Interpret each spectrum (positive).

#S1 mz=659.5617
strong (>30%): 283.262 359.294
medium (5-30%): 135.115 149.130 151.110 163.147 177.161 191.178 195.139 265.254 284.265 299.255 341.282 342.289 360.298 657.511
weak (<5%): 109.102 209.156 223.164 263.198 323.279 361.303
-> Tentative composition C42H75O5+. This scan alone may not settle the call. RT 9.7 min.
Fragment ions: 109.102 = C8H13+; 163.147 = C12H19+; 283.262 = C18H35O2+; 359.294 = C24H39O2+

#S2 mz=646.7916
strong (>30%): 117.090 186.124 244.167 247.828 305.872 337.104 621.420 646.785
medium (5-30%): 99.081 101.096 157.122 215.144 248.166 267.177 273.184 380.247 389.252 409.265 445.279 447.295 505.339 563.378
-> By mass alone: 157.122 C9H17O2+, 101.096 C6H13O+, 99.081 C6H11O+. Formula: undetermined. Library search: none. RT 9.8 min.

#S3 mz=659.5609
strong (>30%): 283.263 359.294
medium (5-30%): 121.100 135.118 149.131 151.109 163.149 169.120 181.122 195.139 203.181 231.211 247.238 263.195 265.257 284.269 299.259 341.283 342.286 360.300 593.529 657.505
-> Likely formula C42H74O5 ([M+H]+, ion C42H75O5+). Class: Steroids and steroid derivatives. RT 9.8 min.
Fragment ions: 181.122 = C11H17O2+; 231.211 = C17H27+; 283.263 = C18H35O2+; 341.283 = C24H37O+; 359.294 = C24H39O2+; 593.529 = C41H69O2+ (loss of CH6O3)

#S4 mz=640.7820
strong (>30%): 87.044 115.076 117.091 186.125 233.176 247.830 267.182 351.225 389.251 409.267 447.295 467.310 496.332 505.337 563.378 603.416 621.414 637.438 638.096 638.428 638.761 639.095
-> By mass alone: 117.091 C6H13O2+, 115.076 C6H11O2+, 87.044 C4H7O2+. Formula: undetermined. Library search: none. RT 9.8 min.

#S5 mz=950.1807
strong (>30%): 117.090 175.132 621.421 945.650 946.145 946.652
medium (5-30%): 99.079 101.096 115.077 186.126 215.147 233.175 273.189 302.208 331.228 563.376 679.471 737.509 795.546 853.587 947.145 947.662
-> By mass alone: 101.096 C6H13O+. Formula: undetermined. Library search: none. RT 9.8 min.

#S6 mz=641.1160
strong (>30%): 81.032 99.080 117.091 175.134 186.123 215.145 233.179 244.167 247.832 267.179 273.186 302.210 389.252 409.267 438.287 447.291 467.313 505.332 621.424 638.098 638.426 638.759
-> Tentative composition C30H25O16+. This scan alone may not settle the call. Much of the strong signal is not assigned to this ion. RT 9.8 min.

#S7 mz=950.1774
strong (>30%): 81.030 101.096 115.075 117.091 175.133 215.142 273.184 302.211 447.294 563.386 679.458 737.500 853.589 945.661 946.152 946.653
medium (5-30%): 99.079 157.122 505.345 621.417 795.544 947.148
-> By mass alone: 157.122 C9H17O2+, 117.091 C6H13O2+, 115.075 C6H11O2+, 101.096 C6H13O+. Formula: undetermined. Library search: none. RT 9.8 min.

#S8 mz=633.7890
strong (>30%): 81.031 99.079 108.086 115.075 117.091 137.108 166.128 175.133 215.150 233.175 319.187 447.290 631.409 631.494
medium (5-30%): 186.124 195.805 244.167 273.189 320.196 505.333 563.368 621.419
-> By mass alone: 117.091 C6H13O2+, 115.075 C6H11O2+. Formula: undetermined. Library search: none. RT 9.8 min.

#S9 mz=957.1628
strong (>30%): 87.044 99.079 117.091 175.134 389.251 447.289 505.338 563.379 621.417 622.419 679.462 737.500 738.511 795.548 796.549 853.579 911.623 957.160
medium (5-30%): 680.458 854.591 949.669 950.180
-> By mass alone: 117.091 C6H13O2+, 87.044 C4H7O2+. Formula: undetermined. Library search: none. RT 9.8 min.

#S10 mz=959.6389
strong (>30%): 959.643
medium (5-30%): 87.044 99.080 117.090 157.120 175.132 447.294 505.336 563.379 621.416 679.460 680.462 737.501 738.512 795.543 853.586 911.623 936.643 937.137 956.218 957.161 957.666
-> By mass alone: 99.080 C6H11O+, 87.044 C4H7O2+. Formula: undetermined. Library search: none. RT 9.8 min.

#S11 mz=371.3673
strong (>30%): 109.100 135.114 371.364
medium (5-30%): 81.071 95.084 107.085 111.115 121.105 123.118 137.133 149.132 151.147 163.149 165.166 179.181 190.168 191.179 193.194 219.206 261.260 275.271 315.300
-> By mass alone: 149.132 C11H17+, 137.133 C10H17+. Formula: undetermined. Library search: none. RT 9.9 min.

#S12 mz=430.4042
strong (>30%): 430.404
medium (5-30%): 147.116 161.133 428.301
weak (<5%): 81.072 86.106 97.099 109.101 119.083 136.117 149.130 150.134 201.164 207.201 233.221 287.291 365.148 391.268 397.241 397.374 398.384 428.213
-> Tentative composition C29H52NO+. RT 9.9 min.

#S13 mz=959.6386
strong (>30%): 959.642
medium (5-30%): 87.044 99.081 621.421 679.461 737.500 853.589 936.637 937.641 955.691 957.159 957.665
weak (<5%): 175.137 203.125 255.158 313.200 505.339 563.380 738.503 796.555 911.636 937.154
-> Mass differences fit CH4S to 911.636. By mass alone: 87.044 C4H7O2+. Formula: undetermined. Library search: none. RT 9.9 min.

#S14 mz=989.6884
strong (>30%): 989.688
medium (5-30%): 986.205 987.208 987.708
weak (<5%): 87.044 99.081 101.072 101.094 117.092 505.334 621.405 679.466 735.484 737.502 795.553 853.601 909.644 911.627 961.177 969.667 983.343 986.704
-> By mass alone: 99.081 C6H11O+, 87.044 C4H7O2+. Formula: undetermined. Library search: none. RT 9.9 min.

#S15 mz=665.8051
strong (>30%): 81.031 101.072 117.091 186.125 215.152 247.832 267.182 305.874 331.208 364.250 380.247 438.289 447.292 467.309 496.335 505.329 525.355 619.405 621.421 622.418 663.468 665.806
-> Reads as inorganic or metal-containing ion. This scan alone may not settle the call. RT 9.9 min.

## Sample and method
Organism: Homo sapiens
MS platform: maXis
Study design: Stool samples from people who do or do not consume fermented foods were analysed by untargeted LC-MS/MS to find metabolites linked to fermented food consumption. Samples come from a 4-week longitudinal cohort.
Material: feces
Dataset: Danone fermentation study
